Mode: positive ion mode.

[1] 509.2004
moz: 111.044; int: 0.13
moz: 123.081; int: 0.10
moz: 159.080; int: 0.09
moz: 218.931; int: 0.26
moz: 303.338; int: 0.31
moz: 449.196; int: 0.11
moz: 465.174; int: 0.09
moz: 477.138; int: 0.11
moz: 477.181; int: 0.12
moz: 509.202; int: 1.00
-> Ion formula probably C25H33O11+. This scan alone may not settle the call. Retention time: 8.0 min.
Peaks:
  m/z 509.202 C25H33O11+ precursor
  m/z 159.080 C11H11O+
  m/z 123.081 C8H11O+
  m/z 111.044 C6H7O2+

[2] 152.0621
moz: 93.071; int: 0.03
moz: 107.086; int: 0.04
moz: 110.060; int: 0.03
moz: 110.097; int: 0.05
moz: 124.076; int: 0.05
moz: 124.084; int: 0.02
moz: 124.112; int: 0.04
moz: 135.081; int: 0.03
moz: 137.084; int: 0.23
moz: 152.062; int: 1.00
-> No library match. No formula scored well. Retention time: 8.3 min.

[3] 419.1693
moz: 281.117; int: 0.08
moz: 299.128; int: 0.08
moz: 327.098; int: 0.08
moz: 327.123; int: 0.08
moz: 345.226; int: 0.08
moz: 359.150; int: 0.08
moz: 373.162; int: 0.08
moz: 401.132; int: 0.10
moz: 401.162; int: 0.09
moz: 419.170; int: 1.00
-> C22H27O8+; most likely C22H26O8 as [M+H]+. No structure assigned. This scan alone may not settle the call. Retention time: 8.0 min.
Peaks:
  m/z 419.170 C22H27O8+ precursor
  m/z 401.162 C22H25O7+ loss of H2O
  m/z 359.150 C20H23O6+ loss of C2H4O2
  m/z 327.123 C19H19O5+ loss of C3H8O3
  m/z 299.128 C18H19O4+ loss of C4H8O4

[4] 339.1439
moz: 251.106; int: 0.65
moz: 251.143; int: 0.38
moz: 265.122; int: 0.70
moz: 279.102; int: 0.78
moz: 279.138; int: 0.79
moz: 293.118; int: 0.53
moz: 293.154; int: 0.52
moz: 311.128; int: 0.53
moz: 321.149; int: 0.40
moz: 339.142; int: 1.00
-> The ion is C17H23O7+. Another ion of the same compound would help confirm this. Retention time: 8.2 min.

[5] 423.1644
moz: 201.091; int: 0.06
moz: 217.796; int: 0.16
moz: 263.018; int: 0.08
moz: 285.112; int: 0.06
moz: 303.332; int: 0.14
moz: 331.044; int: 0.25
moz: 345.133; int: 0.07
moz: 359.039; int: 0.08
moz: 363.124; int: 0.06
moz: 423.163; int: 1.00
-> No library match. No formula scored well. Retention time: 8.4 min.

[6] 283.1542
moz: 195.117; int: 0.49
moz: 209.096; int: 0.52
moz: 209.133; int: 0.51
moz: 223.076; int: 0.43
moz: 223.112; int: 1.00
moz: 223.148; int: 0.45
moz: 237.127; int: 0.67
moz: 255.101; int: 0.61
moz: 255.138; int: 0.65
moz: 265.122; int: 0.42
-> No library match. No formula scored well. Retention time: 8.4 min.

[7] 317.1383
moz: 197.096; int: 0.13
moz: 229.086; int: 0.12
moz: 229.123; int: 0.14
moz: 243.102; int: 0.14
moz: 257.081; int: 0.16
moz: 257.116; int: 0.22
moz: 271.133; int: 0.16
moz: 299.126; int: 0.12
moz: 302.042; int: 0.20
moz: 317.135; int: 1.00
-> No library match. No formula scored well. Neutral losses: CH2O2 to 271.133. Retention time: 8.0 min.

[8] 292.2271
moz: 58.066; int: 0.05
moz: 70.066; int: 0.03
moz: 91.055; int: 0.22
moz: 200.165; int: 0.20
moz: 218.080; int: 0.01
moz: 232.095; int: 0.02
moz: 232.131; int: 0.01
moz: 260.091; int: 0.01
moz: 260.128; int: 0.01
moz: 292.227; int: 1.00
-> C18H30NO2+; most likely C18H30NO2 as [M]+. No structure assigned. Class: Benzene and substituted derivatives. Retention time: 8.0 min.
Ranked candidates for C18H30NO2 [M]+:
  C[N+](C)(CCCCCCCCC(=O)O)Cc1ccccc1 (in silico), p=0.13
  something else, p=0.87
Peaks:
  m/z 292.227 C18H30NO2+ precursor
  m/z 200.165 C11H22NO2+ loss of C7H8
  m/z 91.055 C7H7+
  m/z 70.066 C4H8N+
  m/z 58.066 C3H8N+

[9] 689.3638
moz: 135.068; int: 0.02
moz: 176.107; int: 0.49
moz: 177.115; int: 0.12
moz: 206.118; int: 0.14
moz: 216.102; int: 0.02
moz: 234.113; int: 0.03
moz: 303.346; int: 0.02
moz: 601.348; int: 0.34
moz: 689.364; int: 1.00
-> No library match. Tentative formulas, best first: C36H53N2O11+ (score 0.16, explains 76%). Retention time: 8.0 min.

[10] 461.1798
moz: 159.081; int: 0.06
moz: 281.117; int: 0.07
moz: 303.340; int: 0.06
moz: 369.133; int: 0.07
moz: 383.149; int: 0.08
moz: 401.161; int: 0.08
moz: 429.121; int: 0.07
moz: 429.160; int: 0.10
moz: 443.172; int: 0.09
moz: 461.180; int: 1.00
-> Ion formula probably C24H29O9+. Retention time: 8.1 min.
Peaks:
  m/z 461.180 C24H29O9+ precursor
  m/z 443.172 C24H27O8+ loss of H2O
  m/z 401.161 C22H25O7+ loss of C2H4O2
  m/z 383.149 C22H23O6+ loss of C2H6O3
  m/z 369.133 C21H21O6+ loss of C3H8O3
  m/z 281.117 C18H17O3+ loss of C6H12O6
  m/z 159.081 C11H11O+

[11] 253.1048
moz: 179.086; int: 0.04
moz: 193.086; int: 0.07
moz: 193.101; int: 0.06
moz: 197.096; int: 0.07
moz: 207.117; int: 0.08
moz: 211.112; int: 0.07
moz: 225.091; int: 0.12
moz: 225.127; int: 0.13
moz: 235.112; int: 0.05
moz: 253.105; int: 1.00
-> Reads as calcium adduct ion (CaC11H21N2S+). Retention time: 8.1 min.

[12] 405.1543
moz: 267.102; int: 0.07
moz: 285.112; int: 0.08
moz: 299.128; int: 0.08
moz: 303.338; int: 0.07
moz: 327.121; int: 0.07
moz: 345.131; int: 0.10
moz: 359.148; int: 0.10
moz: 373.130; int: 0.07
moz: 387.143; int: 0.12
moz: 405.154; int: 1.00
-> C21H25O8+; most likely C21H24O8 as [M+H]+. No structure assigned. Retention time: 8.1 min.
Peaks:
  m/z 405.154 C21H25O8+ precursor
  m/z 373.130 C20H21O7+ loss of CH4O
  m/z 299.128 C18H19O4+ loss of C3H6O4
  m/z 285.112 C17H17O4+ loss of C4H8O4
  m/z 267.102 C17H15O3+ loss of C4H10O5

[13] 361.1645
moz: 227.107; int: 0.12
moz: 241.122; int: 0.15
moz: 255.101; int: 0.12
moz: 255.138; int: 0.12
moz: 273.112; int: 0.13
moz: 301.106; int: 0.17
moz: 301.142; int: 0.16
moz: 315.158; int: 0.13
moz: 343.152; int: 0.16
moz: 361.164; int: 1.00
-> C20H25O6+; most likely C20H24O6 as [M+H]+. No structure assigned. Retention time: 8.3 min.
Peaks:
  m/z 361.164 C20H25O6+ precursor
  m/z 273.112 C16H17O4+ loss of C4H8O2
  m/z 255.138 C17H19O2+ loss of C3H6O4
  m/z 241.122 C16H17O2+ loss of C4H8O4
  m/z 227.107 C15H15O2+ loss of C5H10O4

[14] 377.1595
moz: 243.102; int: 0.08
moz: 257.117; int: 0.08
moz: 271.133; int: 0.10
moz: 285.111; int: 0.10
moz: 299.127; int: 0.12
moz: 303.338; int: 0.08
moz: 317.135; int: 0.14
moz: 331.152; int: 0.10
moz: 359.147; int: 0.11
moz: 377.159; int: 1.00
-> C20H25O7+; most likely C20H24O7 as [M+H]+. No structure assigned. Retention time: 8.3 min.
Peaks:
  m/z 377.159 C20H25O7+ precursor
  m/z 257.117 C16H17O3+ loss of C4H8O4
  m/z 243.102 C15H15O3+ loss of C5H10O4

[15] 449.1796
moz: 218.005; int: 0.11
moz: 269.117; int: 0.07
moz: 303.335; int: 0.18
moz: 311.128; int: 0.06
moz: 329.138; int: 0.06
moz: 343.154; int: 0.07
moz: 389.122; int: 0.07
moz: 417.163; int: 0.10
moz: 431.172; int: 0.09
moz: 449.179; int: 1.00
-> Ion formula probably C23H29O9+. This scan alone may not settle the call. Retention time: 7.9 min.

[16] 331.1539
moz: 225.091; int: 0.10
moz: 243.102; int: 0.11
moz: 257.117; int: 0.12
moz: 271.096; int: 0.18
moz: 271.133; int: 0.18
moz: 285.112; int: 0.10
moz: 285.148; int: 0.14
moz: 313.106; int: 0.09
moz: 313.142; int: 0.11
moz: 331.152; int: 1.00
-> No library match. No formula scored well. Neutral losses: CH2O2 to 285.148, C2H6O to 285.112, C2H4O2 to 271.133. Retention time: 8.3 min.

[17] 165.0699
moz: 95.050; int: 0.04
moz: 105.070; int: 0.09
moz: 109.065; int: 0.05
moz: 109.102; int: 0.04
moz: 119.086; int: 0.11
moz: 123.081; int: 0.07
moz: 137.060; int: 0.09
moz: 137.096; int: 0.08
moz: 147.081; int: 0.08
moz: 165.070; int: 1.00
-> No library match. No formula scored well. Retention time: 8.1 min.

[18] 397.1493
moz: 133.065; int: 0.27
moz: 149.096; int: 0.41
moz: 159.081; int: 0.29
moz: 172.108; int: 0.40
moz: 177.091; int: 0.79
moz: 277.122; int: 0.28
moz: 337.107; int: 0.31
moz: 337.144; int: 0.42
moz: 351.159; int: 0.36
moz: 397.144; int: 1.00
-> Ion formula probably C19H25O9+. This spectrum alone may not be enough to confirm it. Retention time: 8.1 min.

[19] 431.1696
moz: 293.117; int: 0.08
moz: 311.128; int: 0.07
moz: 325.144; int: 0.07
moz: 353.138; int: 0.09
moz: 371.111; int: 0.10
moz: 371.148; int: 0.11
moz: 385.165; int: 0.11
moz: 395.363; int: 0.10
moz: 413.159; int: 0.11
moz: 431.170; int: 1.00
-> C23H27O8+; most likely C23H26O8 as [M+H]+. No structure assigned. Retention time: 8.3 min.
Ranked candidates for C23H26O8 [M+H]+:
  Acetoxypukalide, C=C(C)C1Cc2oc(cc2C(=O)OC)C2OC2(C)CC2C=C(C(=O)O2)C(OC(C)=O)C1, p=0.15
  COC(=O)C1C=C(OC(C)=O)C(=O)C2C1(C)CCC1C(=O)OC(c3ccoc3)CC12C, p=0.07
  Lophotoxin, C=C(C)C1Cc2oc(cc2C=O)C2OC2(C)CC2(C)OC(=O)C3(OC23)C(OC(C)=O)C1, p=0.07
  C=C1C(OC)OC2C1CC(OC(C)=O)C1=CC(CC(C)=CC3=CC2(C)C(=O)O3)OC1=O, p=0.05
  something else, p=0.66
Peaks:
  m/z 431.170 C23H27O8+ precursor
  m/z 385.165 C22H25O6+ loss of CH2O2
  m/z 325.144 C20H21O4+ loss of C3H6O4
  m/z 311.128 C19H19O4+ loss of C4H8O4
  m/z 293.117 C19H17O3+ loss of C4H10O5

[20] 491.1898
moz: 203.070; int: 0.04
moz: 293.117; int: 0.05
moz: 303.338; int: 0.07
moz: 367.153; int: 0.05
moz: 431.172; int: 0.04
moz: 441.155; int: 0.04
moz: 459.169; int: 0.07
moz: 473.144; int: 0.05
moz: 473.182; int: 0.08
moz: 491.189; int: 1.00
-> Ion formula probably C23H32NaO10+. This scan alone may not settle the call. Retention time: 8.4 min.
Peaks:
  m/z 491.189 C23H32NaO10+ precursor
  m/z 431.172 C23H27O8+ loss of H5NaO2
  m/z 367.153 C20H24NaO5+ loss of C3H8O5

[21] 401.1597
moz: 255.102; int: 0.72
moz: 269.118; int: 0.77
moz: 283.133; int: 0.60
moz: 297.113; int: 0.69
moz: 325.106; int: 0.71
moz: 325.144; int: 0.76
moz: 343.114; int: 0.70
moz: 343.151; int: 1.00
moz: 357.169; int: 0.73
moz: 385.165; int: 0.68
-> Ion formula probably C22H25O7+. Another ion of the same compound would help confirm this. Retention time: 8.2 min.
Peaks:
  m/z 325.144 C20H21O4+ loss of C2H4O3
  m/z 297.113 C18H17O4+ loss of C4H8O3
  m/z 269.118 C17H17O3+ loss of C5H8O4
  m/z 255.102 C16H15O3+ loss of C6H10O4

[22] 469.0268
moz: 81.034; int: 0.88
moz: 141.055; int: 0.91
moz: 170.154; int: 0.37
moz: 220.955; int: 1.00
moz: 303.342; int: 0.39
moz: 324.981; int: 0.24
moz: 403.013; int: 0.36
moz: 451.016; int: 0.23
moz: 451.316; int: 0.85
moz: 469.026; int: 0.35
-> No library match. No formula scored well. Small ions: 170.154 C10H20NO+, 141.055 C7H9O3+, 81.034 C5H5O+. Retention time: 8.3 min.

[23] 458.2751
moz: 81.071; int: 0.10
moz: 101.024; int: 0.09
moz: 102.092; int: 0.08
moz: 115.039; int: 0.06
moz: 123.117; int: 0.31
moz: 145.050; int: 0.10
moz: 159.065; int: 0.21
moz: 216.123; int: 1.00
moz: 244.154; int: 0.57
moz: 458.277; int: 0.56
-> Tentatively CCCOC(=O)CCC(=O)OC1CC(C)(C)N(CCOC(=O)CCC(=O)OC)C(C)(C)C1 (C23H39NO8, [M+H]+). Class: Carboxylic acids and derivatives. Retention time: 8.1 min.
Ranked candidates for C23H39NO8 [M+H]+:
  CCCOC(=O)CCC(=O)OC1CC(C)(C)N(CCOC(=O)CCC(=O)OC)C(C)(C)C1, p=0.63
  something else, p=0.37
Peaks:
  m/z 458.277 C23H40NO8+ precursor
  m/z 244.154 C12H22NO4+
  m/z 216.123 C10H18NO4+
  m/z 159.065 C7H11O4+
  m/z 145.050 C6H9O4+
  m/z 123.117 C9H15+
  m/z 115.039 C5H7O3+
  m/z 102.092 C5H12NO+
  m/z 101.024 C4H5O3+
  m/z 81.071 C6H9+

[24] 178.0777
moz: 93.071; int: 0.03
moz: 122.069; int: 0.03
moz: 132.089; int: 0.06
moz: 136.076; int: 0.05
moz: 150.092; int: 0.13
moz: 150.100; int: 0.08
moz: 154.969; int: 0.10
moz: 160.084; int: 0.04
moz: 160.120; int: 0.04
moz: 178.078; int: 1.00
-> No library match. No formula scored well. Retention time: 8.2 min.

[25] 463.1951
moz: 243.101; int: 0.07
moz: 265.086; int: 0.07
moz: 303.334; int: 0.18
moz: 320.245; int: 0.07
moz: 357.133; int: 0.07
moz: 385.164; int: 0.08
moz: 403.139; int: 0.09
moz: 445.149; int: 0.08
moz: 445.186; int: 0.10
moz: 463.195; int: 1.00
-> Ion formula probably C24H31O9+. This scan alone may not settle the call. Retention time: 8.4 min.
Peaks:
  m/z 463.195 C24H31O9+ precursor
  m/z 445.186 C24H29O8+ loss of H2O
  m/z 403.139 C21H23O8+ loss of C3H8O
  m/z 385.164 C22H25O6+ loss of C2H6O3
  m/z 243.101 C15H15O3+

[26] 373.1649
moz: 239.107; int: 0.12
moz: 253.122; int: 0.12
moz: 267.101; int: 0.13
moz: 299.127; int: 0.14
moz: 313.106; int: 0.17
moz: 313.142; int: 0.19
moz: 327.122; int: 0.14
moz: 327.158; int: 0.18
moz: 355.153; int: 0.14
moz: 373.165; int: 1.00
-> Ion formula probably C21H25O6+. Retention time: 8.1 min.
Peaks:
  m/z 373.165 C21H25O6+ precursor
  m/z 267.101 C17H15O3+ loss of C4H10O3
  m/z 253.122 C17H17O2+ loss of C4H8O4
  m/z 239.107 C16H15O2+ loss of C5H10O4

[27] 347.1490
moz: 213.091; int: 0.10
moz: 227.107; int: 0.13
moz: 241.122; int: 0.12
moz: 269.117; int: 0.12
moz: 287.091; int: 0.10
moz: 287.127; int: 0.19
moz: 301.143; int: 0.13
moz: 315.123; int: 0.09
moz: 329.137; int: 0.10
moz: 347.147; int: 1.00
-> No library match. No formula scored well. Neutral losses: CH4O to 315.123. Retention time: 8.4 min.

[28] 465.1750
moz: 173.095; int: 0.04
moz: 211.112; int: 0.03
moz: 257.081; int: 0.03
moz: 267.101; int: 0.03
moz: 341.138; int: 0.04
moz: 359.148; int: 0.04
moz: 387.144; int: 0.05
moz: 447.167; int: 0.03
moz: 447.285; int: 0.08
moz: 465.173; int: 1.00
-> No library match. No formula scored well. Retention time: 8.3 min.

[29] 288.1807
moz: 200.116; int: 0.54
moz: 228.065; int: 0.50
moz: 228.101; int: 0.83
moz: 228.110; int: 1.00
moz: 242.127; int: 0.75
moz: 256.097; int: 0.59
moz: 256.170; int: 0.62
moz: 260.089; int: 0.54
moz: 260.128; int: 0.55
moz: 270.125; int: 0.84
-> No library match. No formula scored well. Retention time: 7.9 min.

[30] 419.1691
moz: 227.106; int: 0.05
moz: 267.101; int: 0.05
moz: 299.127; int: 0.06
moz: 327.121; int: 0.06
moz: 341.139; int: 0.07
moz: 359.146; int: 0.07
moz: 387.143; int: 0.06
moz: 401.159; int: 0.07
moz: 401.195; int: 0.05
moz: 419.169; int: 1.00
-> The ion is C22H27O8+. This scan alone may not settle the call. Retention time: 8.4 min.
Peaks:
  m/z 419.169 C22H27O8+ precursor
  m/z 341.139 C20H21O5+ loss of C2H6O3
  m/z 227.106 C15H15O2+ loss of C7H12O6

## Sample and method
Listed for the study as a whole: Synechococcus, environmental samples
Acquired on: Orbitrap QExactive HF
Preparation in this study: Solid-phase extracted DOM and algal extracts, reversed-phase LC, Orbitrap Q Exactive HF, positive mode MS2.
Material: mixture of algal extract and marine DOM
Dataset: DOM Interlab-LCMS 2021 - lab15
